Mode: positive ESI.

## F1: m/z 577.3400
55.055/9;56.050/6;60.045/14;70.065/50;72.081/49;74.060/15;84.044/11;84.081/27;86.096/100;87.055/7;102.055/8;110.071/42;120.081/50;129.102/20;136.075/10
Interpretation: Ranked ion formulas (unconfirmed): C30H49N4O5S+ (96% of fragment height). Low-mass fragments fit 120.081 C8H10N+, 86.096 C5H12N+, 70.065 C4H8N+. It comes off at 4.8 min.

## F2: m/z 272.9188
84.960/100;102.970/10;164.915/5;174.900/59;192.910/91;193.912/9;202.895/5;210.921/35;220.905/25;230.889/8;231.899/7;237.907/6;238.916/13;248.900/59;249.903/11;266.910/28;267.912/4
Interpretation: Reads as inorganic or metal-containing ion. Confidence 0.80. It comes off at 12.0 min.

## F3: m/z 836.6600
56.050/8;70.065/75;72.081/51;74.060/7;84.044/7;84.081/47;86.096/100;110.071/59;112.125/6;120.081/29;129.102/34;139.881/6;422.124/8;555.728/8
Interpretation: Low-mass fragments fit 110.071 C5H8N3+, 86.096 C5H12N+, 70.065 C4H8N+. It comes off at 5.4 min.

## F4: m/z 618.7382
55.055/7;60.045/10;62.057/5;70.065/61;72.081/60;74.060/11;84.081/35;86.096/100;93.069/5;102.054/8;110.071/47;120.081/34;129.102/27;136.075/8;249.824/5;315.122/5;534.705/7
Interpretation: Low-mass fragments fit 86.096 C5H12N+, 72.081 C4H10N+, 70.065 C4H8N+. It comes off at 4.8 min.

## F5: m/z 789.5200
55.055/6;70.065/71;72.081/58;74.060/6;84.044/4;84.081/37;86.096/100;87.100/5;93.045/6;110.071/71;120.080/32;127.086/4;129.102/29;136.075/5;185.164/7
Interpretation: Low-mass fragments fit 110.071 C5H8N3+, 86.096 C5H12N+, 70.065 C4H8N+. It comes off at 3.6 min.

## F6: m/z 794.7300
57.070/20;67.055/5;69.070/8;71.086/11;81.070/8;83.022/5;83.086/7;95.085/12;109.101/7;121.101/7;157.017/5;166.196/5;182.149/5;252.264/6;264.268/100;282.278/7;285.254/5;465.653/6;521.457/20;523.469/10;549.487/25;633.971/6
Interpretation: Low-mass fragments fit 95.085 C7H11+, 71.086 C5H11+, 57.070 C4H9+. It comes off at 10.5 min.

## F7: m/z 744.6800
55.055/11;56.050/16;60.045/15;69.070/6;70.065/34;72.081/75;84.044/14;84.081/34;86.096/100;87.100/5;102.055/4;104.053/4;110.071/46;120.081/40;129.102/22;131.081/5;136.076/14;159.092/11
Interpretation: Ranked ion formulas (unconfirmed): C43H90N3O6+ (93% of fragment height). Low-mass fragments fit 110.071 C5H8N3+, 86.096 C5H12N+, 72.081 C4H10N+. It comes off at 5.3 min.

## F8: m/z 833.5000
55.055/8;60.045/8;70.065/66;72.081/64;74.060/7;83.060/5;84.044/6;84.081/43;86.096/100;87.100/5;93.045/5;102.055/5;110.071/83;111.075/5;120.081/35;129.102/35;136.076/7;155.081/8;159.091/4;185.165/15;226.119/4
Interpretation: Low-mass fragments fit 110.071 C5H8N3+, 86.096 C5H12N+, 70.065 C4H8N+. It comes off at 4.8 min.

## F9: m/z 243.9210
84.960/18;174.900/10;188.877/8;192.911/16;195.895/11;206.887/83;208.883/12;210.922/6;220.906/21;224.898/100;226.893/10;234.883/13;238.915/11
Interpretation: Reads as inorganic or metal-containing ion. Confidence 0.80. It comes off at 12.0 min.

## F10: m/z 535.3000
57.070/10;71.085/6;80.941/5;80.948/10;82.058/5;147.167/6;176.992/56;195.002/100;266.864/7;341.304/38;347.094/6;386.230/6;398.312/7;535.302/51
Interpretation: Probably LPG 18:0, C24H49O9P, as [M+Na]+. Confidence 0.88. It comes off at 7.1 min.

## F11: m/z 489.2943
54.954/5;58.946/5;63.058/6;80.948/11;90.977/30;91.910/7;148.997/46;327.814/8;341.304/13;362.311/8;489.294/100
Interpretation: C23H47NaO7P+; most likely C23H47O7P as [M+Na]+. No structure assigned. It comes off at 8.2 min.

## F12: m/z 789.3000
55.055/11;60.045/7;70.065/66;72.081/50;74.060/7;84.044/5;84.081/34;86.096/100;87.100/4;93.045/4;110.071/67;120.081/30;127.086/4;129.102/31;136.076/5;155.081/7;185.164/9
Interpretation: Low-mass fragments fit 110.071 C5H8N3+, 86.096 C5H12N+, 70.065 C4H8N+. It comes off at 5.4 min.

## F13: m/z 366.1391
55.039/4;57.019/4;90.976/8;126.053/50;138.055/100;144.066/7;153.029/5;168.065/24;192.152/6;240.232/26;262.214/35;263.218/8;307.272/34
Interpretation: Best ion formula, uncertain: C14H24NO10+. The call may need more than this one scan. It comes off at 4.9 min.

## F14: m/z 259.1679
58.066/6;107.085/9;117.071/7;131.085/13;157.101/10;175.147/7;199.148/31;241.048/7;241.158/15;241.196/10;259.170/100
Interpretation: Best ion formula, uncertain: C17H23O2+. Confidence 0.82. It comes off at 7.7 min.

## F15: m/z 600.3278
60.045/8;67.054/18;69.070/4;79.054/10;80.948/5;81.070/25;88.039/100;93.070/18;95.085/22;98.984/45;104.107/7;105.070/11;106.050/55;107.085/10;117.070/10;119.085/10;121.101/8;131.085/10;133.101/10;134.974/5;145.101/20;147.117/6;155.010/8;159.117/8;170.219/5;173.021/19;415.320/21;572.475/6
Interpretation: Best ion formula, uncertain: C28H52NNaO9P+. It comes off at 6.6 min.

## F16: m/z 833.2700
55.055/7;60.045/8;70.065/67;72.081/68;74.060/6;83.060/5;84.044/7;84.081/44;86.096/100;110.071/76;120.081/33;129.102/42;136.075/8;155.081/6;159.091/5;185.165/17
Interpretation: Low-mass fragments fit 110.071 C5H8N3+, 86.096 C5H12N+, 72.081 C4H10N+. It comes off at 5.4 min.

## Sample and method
Species: Mus musculus
Mass spectrometer: Q Exactive
Preparation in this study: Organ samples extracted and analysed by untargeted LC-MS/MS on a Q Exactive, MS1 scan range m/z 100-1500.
Sample metadata: sex: female
Dataset: ABX 3D Mouse Plates 22-28
